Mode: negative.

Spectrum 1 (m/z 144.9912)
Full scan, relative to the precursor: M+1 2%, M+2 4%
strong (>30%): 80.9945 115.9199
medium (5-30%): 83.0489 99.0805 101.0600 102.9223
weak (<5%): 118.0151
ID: Likely inorganic or metal-containing ion. RT = 9.1 min Energy setting: 30.

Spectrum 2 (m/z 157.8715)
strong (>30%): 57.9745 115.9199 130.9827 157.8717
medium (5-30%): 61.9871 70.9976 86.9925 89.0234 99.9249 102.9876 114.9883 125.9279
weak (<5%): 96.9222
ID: Likely inorganic or metal-containing ion. The spectrum may be mixed. RT = 9.1 min Energy setting: 30.

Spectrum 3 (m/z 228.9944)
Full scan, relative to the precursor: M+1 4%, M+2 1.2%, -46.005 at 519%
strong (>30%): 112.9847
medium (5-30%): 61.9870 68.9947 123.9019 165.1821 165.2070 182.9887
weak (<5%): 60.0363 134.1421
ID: Ion formula C4H3F6O4-; adduct and structure open. A better scan would help confirm this. RT = 9.1 min Energy setting: 30.

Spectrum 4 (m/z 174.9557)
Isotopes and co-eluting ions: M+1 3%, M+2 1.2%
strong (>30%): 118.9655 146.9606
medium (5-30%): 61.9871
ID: Likely inorganic or metal-containing ion. RT = 9.1 min Energy setting: 30.

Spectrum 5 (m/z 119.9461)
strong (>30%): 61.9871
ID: Likely inorganic or metal-containing ion. RT = 9.1 min Energy setting: 30.

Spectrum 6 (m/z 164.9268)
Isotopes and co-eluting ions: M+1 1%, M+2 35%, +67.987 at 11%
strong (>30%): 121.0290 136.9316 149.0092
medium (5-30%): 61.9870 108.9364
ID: Likely inorganic or metal-containing ion. RT = 9.1 min Energy setting: 30.

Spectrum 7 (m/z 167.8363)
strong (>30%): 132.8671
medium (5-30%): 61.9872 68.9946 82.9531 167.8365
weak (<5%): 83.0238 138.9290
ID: Likely inorganic or metal-containing ion. RT = 9.1 min Energy setting: 30.

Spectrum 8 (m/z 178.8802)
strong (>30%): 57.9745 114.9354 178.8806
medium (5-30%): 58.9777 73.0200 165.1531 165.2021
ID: Likely inorganic or metal-containing ion. A better scan would help confirm this. The spectrum may be mixed. RT = 9.1 min Energy setting: 30.

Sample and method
Species: Homo sapiens
Instrument: Thermo Q Exactive Orbitrap
Run details: method: negative mode, reversed phase; treatment: normoxia (control); strain: 5637 bladder cancer cell line; material: cultured cells; time: 24 h; sample source: 5637 cells
Project: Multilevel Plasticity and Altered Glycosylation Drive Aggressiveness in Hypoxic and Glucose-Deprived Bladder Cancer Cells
